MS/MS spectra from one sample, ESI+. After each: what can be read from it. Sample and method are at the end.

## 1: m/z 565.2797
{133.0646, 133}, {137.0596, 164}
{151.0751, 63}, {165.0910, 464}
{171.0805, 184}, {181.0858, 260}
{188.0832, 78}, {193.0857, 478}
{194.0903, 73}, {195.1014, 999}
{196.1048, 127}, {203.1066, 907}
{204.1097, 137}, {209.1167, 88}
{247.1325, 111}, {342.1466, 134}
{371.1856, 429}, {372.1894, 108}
Best ion formula, uncertain: C33H41O8+. Estimated probability 0.53. Eluted at 404 s.
Assigned peaks: 371.1856: C22H27O5+ (C11H14O3 lost) | 342.1466: C20H22O5+• | 247.1325: C15H19O3+ | 209.1167: C12H17O3+ | 203.1066: C13H15O2+ | 195.1014: C11H15O3+ | 193.0857: C11H13O3+ | 181.0858: C10H13O3+ | 171.0805: C12H11O+ | 165.0910: C10H13O2+ | 151.0751: C9H11O2+ | 137.0596: C8H9O2+ | 133.0646: C9H9O+
Candidates for C33H40O8 [M+H]+, with the chance of each: Depsidellin A, CCCCCc1cc(OC(=O)c2c(O)cc(OC)cc2CCC)cc(OC(=O)c2c(O)cc(OC)cc2CCC)c1: 39% | not listed: 61%

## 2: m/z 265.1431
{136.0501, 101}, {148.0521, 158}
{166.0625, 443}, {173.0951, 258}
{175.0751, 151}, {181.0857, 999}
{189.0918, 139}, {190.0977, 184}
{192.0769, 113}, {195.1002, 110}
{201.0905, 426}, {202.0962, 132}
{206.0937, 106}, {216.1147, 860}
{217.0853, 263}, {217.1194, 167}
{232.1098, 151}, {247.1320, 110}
Ion C15H21O4+, likely [M+H]+ of C15H20O4; structure open. Estimated probability 0.75. Eluted at 408 s.
Assigned peaks: 247.1320: C15H19O3+ (H2O lost) | 232.1098: C14H16O3+• | 217.0853: C13H13O3+ (C2H8O lost) | 216.1147: C14H16O2+• | 206.0937: C12H14O3+• | 201.0905: C13H13O2+ (C2H8O2 lost) | 192.0769: C11H12O3+• | 190.0977: C12H14O2+• | 181.0857: C10H13O3+ (C5H8O lost) | 175.0751: C11H11O2+ (C4H10O2 lost) | 173.0951: C12H13O+ (C3H8O3 lost) | 166.0625: C9H10O3+• | 148.0521: C9H8O2+•
Candidates for C15H20O4 [M+H]+, with the chance of each: 5,6,7-trimethoxy-1,1-dimethyl-3,4-dihydronaphthalen-2-one, COc1cc2c(c(OC)c1OC)CCC(=O)C2(C)C: 6% | COc1cc2c(c(OC)c1OC)CCC(C)CC2=O: 4% | COc1cc2c(c(OC)c1OC)CCCCCC2=O: 3% | not listed: 87%

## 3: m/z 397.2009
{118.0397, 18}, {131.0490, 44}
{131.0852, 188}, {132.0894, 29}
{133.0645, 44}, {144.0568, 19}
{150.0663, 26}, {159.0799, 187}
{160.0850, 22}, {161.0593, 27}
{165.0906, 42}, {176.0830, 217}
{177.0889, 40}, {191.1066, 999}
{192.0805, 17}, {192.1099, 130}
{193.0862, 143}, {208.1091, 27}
Best ion formula, uncertain: C24H29O5+. Estimated probability 0.61. Eluted at 410 s.
Assigned peaks: 193.0862: C11H13O3+ | 191.1066: C12H15O2+ | 176.0830: C11H12O2+• | 165.0906: C10H13O2+ | 159.0799: C11H11O+ | 133.0645: C9H9O+ | 131.0852: C10H11+ | 131.0490: C9H7O+

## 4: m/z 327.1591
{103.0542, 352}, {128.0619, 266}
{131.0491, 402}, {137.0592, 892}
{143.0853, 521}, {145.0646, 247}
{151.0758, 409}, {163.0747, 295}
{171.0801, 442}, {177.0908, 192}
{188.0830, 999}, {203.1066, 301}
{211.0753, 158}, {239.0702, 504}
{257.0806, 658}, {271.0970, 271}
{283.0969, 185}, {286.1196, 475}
Composition C20H23O4+; not identified further. Estimated probability 1.00. Eluted at 411 s.
Assigned peaks: 286.1196: C17H18O4+• | 283.0969: C17H15O4+ (C3H8 lost) | 271.0970: C16H15O4+ (C4H8 lost) | 257.0806: C15H13O4+ (C5H10 lost) | 239.0702: C15H11O3+ (C5H12O lost) | 211.0753: C14H11O2+ (C6H12O2 lost) | 203.1066: C13H15O2+ (C7H8O2 lost) | 188.0830: C12H12O2+• | 177.0908: C11H13O2+ (C9H10O2 lost) | 171.0801: C12H11O+ (C8H12O3 lost) | 163.0747: C10H11O2+ (C10H12O2 lost) | 151.0758: C9H11O2+ (C11H12O2 lost) | 145.0646: C10H9O+ (C10H14O3 lost) | 143.0853: C11H11+ (C9H12O4 lost) | 137.0592: C8H9O2+ (C12H14O2 lost) | 131.0491: C9H7O+ (C11H16O3 lost) | 128.0619: C10H8+• | 103.0542: C8H7+

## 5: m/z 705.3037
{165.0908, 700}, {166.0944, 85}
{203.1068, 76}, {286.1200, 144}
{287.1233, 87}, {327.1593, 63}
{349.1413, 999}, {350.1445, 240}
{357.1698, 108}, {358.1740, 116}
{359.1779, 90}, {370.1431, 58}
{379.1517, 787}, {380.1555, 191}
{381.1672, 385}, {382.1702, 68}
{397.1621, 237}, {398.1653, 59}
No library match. Tentative formulas, best first: C39H49N2O6S2+ (100% of fragment height). Eluted at 411 s.

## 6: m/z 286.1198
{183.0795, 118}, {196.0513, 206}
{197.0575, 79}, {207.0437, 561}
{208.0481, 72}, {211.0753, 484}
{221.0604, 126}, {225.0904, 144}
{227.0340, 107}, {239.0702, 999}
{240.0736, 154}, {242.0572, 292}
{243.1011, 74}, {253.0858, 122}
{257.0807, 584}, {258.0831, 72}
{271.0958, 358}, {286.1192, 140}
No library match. Tentative formulas, best first: C13H21NO4P+ (77% of fragment height). Eluted at 413 s.

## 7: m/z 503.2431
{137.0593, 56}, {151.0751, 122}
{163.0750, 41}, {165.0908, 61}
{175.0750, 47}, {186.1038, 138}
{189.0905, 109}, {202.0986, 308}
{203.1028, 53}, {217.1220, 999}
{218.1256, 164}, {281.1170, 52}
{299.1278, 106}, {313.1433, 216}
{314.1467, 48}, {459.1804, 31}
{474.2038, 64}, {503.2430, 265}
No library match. Tentative formulas, best first: C23H39N2O8S+ (100% of fragment height). Eluted at 414 s.

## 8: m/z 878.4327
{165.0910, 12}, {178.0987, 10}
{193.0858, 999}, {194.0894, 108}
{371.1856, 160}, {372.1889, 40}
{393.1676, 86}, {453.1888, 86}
[2M+NH4]+ of C24H30O7; probably C=CCc1cc(OC)c(OC(C)C(OC(C)=O)c2ccc(OC)c(OC)c2)c(OC)c1 or a near isomer. Likely class: Benzene and substituted derivatives. This ion alone may not settle the call. Estimated probability 0.88. Eluted at 418 s.
Assigned peaks: 453.1888: C26H29O7+ | 393.1676: C24H25O5+ | 371.1856: C22H27O5+ | 193.0858: C11H13O3+

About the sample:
Source given for the study: food metagenome
Instrument: maXis
Food category: food_source_plant
Extract: ethanol-water (19:1)
Material: Nutmeg_dried
Method: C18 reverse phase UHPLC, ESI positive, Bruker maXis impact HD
Setting: solid material, frozen
Data set: GFOP - Food - Beverage - Data set 1
Accession: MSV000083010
